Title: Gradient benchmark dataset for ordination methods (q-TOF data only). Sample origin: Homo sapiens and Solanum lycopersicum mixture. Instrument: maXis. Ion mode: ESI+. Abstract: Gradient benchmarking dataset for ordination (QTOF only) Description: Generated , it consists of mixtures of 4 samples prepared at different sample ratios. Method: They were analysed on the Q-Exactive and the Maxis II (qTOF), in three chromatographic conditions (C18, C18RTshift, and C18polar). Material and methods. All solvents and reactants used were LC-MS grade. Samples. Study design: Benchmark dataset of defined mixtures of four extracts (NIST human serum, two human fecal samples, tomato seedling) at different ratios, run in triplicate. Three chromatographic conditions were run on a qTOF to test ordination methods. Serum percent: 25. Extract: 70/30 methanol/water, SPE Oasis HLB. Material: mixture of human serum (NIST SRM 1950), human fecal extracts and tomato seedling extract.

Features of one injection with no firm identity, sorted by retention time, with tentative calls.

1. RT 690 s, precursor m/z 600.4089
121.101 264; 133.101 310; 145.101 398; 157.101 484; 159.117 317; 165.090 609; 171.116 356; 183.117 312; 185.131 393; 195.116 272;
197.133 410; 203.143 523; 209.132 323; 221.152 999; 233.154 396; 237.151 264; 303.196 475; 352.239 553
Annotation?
Fragments with one fitting formula: 171.116 C13H15+, 159.117 C12H15+, 157.101 C12H13+, 145.101 C11H13+, 133.101 C10H13+, 121.101 C9H13+. No formula scored well. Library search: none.

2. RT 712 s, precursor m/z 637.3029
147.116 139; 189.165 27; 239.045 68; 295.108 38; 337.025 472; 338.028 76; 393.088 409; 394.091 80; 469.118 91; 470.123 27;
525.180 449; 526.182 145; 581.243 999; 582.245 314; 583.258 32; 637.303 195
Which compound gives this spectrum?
Ion formula probably C33H51O8P2+.
Structure candidates for C33H50O8P2 [M+H]+, most likely first: CC(C)(C)c1ccc(OP2(=O)OCC3(CO2)COP(=O)(Oc2ccc(C(C)(C)C)cc2C(C)(C)C)OC3)c(C(C)(C)C)c1, p=0.47; not listed, p=0.53
Peaks: 637.303 precursor; 581.243 C29H43O8P2+ loss of C4H8; 525.180 C25H35O8P2+; 469.118 C21H27O8P2+; 393.088 C15H23O8P2+; 239.045 C11H12O4P+; 147.116 C11H15+

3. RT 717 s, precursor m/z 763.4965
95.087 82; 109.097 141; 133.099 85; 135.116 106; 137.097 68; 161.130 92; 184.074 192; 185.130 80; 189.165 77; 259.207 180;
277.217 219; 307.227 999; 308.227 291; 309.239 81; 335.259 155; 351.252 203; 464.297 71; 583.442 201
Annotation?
Ion formula probably C43H71O11+. This scan alone may not settle the call.
Peaks: 583.442 C30H63O10+; 351.252 C21H35O4+; 335.259 C21H35O3+; 307.227 C19H31O3+; 277.217 C18H29O2+; 135.116 C10H15+

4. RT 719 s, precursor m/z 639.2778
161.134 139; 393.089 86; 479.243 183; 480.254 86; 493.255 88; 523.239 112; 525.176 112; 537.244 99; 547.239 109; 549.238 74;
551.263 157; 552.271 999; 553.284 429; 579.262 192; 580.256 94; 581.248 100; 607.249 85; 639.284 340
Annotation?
Ion formula probably C36H39N4O7+.

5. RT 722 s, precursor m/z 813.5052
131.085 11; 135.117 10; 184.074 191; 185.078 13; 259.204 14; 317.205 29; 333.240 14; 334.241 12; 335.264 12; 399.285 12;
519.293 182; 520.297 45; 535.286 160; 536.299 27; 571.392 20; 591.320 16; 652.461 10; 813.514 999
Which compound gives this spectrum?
Fragments with one fitting formula: 135.117 C10H15+, 131.085 C10H11+. No formula scored well. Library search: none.

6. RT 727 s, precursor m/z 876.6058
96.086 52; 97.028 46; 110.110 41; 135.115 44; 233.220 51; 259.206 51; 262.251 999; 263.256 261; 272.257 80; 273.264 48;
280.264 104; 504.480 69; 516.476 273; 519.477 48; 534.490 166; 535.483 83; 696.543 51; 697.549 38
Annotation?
A weak lead: Hex2Cer 34:2;O3, C46H85NO14, [M+H]+.
Peaks: 696.543 C40H74NO8+; 534.490 C34H64NO3+; 519.477 C34H63O3+; 516.476 C34H62NO2+; 280.264 C18H34NO+; 272.257 C16H34NO2+; 262.251 C18H32N+; 259.206 C18H27O+; 97.028 C5H5O2+

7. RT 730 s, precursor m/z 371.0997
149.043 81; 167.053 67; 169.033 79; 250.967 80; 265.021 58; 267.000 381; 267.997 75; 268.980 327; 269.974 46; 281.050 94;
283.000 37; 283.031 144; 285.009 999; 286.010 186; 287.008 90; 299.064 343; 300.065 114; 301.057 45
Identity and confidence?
Likely siloxane background ion.

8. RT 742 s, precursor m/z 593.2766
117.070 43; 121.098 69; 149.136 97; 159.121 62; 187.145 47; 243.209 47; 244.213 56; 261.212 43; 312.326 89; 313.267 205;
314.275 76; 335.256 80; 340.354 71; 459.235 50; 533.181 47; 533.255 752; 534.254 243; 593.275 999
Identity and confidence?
Losses from the precursor: C2H4O2 to 533.255. Fragments with one fitting formula: 117.070 C9H9+. No formula scored well. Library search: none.

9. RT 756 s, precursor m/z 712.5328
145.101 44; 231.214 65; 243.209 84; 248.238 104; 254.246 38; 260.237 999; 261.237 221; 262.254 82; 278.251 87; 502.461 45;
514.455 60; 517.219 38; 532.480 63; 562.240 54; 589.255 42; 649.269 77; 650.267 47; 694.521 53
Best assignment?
A weak lead: HexCer 34:3;O3, C40H73NO9, [M+H]+. This scan alone may not settle the call.
Peaks: 694.521 C40H72NO8+ loss of H2O; 502.461 C33H60NO2+; 262.254 C18H32N+; 260.237 C18H30N+; 248.238 C17H30N+; 145.101 C11H13+

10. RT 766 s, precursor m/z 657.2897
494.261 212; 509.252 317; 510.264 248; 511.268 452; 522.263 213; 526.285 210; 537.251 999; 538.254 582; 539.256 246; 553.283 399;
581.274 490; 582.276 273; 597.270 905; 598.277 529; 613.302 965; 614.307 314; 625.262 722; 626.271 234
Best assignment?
Losses from the precursor: CO2 to 613.302, C2H4O2 to 597.270. No formula scored well. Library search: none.

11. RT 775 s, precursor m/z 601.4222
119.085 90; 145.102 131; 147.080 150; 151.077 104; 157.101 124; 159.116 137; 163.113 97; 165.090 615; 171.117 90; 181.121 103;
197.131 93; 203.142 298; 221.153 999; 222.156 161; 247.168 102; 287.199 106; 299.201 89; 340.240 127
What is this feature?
Ion formula probably C40H57O4+.
Peaks: 340.240 C23H32O2+•; 299.201 C20H27O2+; 287.199 C19H27O2+; 247.168 C16H23O2+; 221.153 C14H21O2+; 203.142 C14H19O+; 197.131 C15H17+; 181.121 C11H17O2+; 171.117 C13H15+; 165.090 C10H13O2+; 159.116 C12H15+; 157.101 C12H13+; 147.080 C10H11O+; 145.102 C11H13+; 119.085 C9H11+

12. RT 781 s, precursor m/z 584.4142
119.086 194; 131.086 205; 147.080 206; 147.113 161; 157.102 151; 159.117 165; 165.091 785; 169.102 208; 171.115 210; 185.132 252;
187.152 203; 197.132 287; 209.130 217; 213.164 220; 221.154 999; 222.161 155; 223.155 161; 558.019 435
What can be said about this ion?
Ion formula probably C32H58NO8+. This scan alone may not settle the call.
Peaks: 223.155 C10H23O5+; 222.161 C14H22O2+•; 221.154 C14H21O2+; 213.164 C16H21+; 197.132 C15H17+; 185.132 C14H17+; 165.091 C10H13O2+; 159.117 C12H15+; 147.080 C10H11O+; 131.086 C10H11+; 119.086 C9H11+

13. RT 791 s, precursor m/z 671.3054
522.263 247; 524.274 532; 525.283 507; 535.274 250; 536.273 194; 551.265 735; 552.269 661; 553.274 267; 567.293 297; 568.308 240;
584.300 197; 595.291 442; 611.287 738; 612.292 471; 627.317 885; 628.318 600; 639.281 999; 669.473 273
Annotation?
Losses from the precursor: CH4O to 639.281, CO2 to 627.317, C2H4O2 to 611.287. Ranked ion formulas (unconfirmed): C36H47O12+ (score 0.19, explains 82%). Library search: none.

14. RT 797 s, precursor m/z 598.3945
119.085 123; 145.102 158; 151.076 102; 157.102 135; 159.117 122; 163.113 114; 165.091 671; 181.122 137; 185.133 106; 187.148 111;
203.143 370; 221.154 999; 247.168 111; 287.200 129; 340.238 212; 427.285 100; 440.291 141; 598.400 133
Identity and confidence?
Fragments with one fitting formula: 159.117 C12H15+, 145.102 C11H13+, 119.085 C9H11+. No formula scored well. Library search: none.

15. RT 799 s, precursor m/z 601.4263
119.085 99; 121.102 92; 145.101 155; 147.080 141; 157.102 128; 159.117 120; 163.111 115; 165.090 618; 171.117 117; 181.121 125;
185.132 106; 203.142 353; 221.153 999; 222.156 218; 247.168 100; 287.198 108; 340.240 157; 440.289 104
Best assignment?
Ion formula probably C40H57O4+.
Peaks: 440.289 C28H40O4+•; 340.240 C23H32O2+•; 287.198 C19H27O2+; 247.168 C16H23O2+; 221.153 C14H21O2+; 203.142 C14H19O+; 185.132 C14H17+; 171.117 C13H15+; 165.090 C10H13O2+; 163.111 C11H15O+; 159.117 C12H15+; 147.080 C10H11O+; 145.101 C11H13+; 121.102 C9H13+; 119.085 C9H11+

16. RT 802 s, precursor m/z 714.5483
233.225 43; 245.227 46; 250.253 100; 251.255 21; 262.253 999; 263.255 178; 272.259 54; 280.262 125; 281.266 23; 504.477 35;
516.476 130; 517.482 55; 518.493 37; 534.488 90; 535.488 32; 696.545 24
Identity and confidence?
Likely formula C40H75NO9 ([M+H]+, ion C40H76NO9+). Likely class: Sphingolipids.
Peaks: 534.488 C34H64NO3+; 516.476 C34H62NO2+; 280.262 C18H34NO+; 272.259 C16H34NO2+; 262.253 C18H32N+; 250.253 C17H32N+; 245.227 C18H29+; 233.225 C17H29+

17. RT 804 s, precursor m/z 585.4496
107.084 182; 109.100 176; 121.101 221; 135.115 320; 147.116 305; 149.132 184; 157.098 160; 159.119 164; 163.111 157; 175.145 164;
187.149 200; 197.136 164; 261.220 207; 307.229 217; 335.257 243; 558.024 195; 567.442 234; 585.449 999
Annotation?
Composition C37H61O5+; not identified further.

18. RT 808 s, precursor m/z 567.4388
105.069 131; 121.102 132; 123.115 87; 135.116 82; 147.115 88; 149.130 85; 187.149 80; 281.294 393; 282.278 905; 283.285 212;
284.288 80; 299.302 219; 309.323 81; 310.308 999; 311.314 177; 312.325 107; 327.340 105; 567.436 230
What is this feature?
Ion formula probably C37H59O4+. This ion alone may not settle the call. Much of the strong signal is not assigned to this ion.

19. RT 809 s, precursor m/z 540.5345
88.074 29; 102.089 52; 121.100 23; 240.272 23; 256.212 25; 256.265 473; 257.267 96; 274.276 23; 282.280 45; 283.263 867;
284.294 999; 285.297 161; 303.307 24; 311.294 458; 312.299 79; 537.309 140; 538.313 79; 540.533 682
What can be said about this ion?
Composition C34H70NO3+; not identified further. This scan alone may not settle the call.
Peaks: 540.533 precursor; 311.294 C20H39O2+; 284.294 C18H38NO+; 283.263 C18H35O2+; 282.280 C18H36NO+

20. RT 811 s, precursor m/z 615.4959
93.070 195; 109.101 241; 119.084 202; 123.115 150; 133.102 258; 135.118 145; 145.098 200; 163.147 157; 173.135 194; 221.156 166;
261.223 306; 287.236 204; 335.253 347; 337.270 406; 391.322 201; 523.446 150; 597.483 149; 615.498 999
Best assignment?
Composition C39H67O5+; not identified further. This scan alone may not settle the call.

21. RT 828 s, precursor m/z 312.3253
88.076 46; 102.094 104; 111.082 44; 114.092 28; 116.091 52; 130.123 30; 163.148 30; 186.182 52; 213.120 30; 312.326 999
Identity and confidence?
Likely formula C20H41NO ([M+H]+, ion C20H42NO+).

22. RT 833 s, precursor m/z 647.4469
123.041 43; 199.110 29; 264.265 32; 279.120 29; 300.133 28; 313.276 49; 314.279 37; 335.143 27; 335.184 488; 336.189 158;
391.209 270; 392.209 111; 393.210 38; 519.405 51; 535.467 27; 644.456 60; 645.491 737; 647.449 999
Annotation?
Ion formula probably C36H64NaO8+.

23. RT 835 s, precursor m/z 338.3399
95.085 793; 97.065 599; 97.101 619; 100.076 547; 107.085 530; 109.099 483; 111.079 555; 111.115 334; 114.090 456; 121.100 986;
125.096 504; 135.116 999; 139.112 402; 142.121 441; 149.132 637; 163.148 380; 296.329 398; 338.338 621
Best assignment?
Losses from the precursor: C2H2O to 296.329. Ranked ion formulas (unconfirmed): C22H44NO+ (score 0.91, explains 77%). The first would be C22H43NO as [M+H]+. Under C22H44NO+: assigned ions: 296.329 C20H42N+, 163.148 C12H19+, 149.132 C11H17+, 142.121 C8H16NO+, 139.112 C9H15O+, 135.116 C10H15+, 125.096 C8H13O+, 121.100 C9H13+, 107.085 C8H11+, 100.076 C5H10NO+, 97.101 C7H13+, 97.065 C6H9O+, 95.085 C7H11+. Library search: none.

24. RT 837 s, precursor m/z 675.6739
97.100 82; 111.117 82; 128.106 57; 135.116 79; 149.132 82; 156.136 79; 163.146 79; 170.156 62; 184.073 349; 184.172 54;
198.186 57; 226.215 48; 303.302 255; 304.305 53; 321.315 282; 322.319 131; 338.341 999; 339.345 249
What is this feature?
The ion at 338.341 would be the monomer if this is a proton-bound dimer. Fragments with one fitting formula: 149.132 C11H17+, 135.116 C10H15+, 111.117 C8H15+. No formula scored well. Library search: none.

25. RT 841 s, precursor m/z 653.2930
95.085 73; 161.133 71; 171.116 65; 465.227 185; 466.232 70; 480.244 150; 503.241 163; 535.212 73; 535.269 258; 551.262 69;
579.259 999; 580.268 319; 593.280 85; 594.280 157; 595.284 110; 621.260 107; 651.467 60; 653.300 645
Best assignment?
Likely formula C37H40N4O7 ([M+H]+, ion C37H41N4O7+).
Peaks: 653.300 precursor; 594.280 C35H38N4O5+•; 580.268 C36H38NO6+ loss of CH3N3O; 579.259 C34H35N4O5+ loss of C3H6O2; 551.262 C33H35N4O4+; 480.244 C34H30N3+; 171.116 C13H15+; 95.085 C7H11+
